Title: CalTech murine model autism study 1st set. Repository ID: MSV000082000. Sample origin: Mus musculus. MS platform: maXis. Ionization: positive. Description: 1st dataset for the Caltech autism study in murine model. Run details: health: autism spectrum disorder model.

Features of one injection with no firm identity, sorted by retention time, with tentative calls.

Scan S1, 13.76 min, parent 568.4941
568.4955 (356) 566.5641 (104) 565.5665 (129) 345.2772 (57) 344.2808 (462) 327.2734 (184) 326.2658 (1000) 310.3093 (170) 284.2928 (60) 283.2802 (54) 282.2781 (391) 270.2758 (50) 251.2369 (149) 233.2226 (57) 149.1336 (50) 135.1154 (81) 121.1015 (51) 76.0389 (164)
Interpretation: Composition C34H66NO5+; not identified further. A better scan would help confirm this.

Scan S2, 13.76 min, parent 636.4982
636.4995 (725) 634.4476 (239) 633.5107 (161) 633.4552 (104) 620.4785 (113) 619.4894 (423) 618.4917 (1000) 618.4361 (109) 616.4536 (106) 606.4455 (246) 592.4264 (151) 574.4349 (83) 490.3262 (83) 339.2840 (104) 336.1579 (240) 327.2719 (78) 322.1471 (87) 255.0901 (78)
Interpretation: Best ion formula, uncertain: C41H66NO4+.

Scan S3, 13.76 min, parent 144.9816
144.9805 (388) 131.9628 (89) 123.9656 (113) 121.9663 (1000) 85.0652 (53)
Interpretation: Reads as inorganic or metal-containing ion.

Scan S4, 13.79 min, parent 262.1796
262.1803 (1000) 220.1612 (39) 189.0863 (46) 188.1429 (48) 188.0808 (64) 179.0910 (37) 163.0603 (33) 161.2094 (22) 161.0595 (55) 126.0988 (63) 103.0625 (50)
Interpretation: C16H24NO2+; most likely C16H23NO2 as [M+H]+. No structure assigned.

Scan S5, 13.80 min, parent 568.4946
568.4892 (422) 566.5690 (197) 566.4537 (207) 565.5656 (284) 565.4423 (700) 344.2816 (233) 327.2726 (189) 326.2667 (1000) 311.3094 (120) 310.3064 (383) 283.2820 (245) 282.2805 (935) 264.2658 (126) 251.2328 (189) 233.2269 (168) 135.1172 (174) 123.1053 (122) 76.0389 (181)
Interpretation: Composition C34H66NO5+; not identified further. A better scan would help confirm this.

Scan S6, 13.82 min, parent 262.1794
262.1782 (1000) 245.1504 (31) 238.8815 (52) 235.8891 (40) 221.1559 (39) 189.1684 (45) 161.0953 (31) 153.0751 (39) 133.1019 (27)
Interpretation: Best ion formula, uncertain: C16H24NO2+.

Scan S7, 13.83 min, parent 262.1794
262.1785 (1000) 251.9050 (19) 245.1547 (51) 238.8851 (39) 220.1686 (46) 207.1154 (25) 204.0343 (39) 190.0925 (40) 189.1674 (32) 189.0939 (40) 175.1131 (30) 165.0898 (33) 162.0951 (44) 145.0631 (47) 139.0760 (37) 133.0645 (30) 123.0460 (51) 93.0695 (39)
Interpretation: Best ion formula, uncertain: C16H24NO2+.

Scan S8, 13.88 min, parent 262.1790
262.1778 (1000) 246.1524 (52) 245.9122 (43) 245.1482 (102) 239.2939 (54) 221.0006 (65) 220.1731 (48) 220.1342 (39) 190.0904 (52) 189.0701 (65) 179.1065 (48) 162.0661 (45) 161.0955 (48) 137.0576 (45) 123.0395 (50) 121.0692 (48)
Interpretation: Best ion formula, uncertain: C16H24NO2+.

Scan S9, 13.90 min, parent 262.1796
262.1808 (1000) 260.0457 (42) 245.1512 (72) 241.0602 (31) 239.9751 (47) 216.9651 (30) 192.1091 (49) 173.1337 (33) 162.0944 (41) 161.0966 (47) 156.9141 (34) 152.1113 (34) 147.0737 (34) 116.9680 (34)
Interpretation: Composition C16H24NO2+; not identified further. A better scan would help confirm this.

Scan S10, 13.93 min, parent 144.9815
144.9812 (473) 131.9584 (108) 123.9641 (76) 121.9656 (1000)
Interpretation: Reads as inorganic or metal-containing ion.

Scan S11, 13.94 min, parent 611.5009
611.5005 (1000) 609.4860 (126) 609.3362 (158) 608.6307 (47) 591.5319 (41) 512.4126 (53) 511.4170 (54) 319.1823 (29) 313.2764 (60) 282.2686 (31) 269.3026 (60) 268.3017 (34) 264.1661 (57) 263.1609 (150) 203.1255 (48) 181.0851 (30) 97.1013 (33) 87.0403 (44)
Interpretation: Small ions: 97.1013 C7H13+. No formula scored well. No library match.

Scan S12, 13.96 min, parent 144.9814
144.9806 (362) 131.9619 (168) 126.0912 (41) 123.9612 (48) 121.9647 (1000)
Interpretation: Reads as inorganic or metal-containing ion.

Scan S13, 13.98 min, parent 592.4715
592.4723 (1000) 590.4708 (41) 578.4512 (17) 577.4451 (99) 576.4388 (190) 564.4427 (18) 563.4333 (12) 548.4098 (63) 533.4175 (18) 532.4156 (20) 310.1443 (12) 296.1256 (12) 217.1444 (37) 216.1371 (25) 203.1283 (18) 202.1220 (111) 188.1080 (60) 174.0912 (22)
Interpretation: Ranked ion formulas (unconfirmed): C39H62NO3+, score 0.72. If C39H62NO3+: fragment formulas: 576.4388 C38H58NO3+, 548.4098 C36H54NO3+, 532.4156 C36H54NO2+, 310.1443 C19H20NO3+, 216.1371 C14H18NO+, 202.1220 C13H16NO+, 174.0912 C11H12NO+. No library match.

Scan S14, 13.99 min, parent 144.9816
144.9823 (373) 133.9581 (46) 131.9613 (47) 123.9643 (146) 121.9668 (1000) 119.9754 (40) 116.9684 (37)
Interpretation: Reads as inorganic or metal-containing ion.

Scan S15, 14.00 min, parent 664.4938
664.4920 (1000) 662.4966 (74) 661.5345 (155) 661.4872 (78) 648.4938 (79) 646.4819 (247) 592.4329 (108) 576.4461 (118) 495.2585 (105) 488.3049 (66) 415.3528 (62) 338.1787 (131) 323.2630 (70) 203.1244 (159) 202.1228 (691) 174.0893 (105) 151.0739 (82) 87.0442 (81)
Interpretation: Neutral losses: H2O to 646.4819. Small ions: 87.0442 C4H7O2+. No formula scored well. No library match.

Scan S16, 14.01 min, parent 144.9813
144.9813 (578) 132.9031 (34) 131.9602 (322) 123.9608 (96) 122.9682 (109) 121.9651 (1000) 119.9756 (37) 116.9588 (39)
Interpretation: Reads as inorganic or metal-containing ion.

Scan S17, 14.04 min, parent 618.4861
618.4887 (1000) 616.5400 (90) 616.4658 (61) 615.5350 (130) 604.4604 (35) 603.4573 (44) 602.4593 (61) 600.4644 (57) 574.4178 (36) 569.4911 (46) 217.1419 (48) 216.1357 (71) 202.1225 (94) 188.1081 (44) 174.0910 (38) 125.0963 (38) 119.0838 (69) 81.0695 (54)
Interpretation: Small ions: 125.0963 C8H13O+, 81.0695 C6H9+. No formula scored well. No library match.

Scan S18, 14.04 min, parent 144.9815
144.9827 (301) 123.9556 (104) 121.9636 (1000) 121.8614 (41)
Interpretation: Best ion formula, uncertain: C2H7ClO3P+. Some main peaks are unassigned, so the spectrum may be mixed.

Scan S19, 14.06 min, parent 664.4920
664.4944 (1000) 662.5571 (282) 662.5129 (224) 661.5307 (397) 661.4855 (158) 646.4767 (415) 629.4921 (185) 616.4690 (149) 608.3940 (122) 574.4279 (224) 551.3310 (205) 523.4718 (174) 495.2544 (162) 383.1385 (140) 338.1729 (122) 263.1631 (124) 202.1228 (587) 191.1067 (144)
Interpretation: Neutral losses: C2H8NO4P to 523.4718. No formula scored well. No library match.

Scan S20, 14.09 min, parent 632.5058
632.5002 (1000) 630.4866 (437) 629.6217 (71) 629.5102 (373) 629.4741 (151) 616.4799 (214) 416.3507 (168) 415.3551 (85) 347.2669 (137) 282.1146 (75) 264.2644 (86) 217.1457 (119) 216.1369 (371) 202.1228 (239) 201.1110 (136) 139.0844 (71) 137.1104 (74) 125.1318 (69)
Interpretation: Small ions: 125.1318 C9H17+. No formula scored well. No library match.

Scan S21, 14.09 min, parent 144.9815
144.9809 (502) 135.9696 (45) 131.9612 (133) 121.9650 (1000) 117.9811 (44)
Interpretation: Reads as inorganic or metal-containing ion.

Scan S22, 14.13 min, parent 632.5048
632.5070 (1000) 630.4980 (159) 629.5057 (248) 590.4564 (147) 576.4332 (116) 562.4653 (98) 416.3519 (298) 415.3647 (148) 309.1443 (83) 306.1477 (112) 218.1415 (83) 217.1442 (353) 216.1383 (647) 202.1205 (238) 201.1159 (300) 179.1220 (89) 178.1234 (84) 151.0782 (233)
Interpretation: Neutral losses: C3H6 to 590.4564. No formula scored well. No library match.

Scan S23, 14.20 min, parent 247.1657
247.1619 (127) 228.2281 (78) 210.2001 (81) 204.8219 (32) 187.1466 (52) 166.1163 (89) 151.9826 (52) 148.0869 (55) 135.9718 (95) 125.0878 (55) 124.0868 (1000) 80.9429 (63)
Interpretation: Composition C12H19N6+; not identified further. A better scan would help confirm this.
Annotated peaks: 148.0869 C8H10N3+; 124.0868 C6H10N3+

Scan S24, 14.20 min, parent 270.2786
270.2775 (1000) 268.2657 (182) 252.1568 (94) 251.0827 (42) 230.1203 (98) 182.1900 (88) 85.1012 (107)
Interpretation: Best ion formula, uncertain: C17H36NO+.

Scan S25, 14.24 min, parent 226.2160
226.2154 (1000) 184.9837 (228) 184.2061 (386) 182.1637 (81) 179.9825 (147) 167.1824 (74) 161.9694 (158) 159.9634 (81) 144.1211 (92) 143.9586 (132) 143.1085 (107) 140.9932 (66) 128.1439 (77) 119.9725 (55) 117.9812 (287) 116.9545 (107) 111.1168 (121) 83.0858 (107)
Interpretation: Best ion formula, uncertain: C14H28NO+.
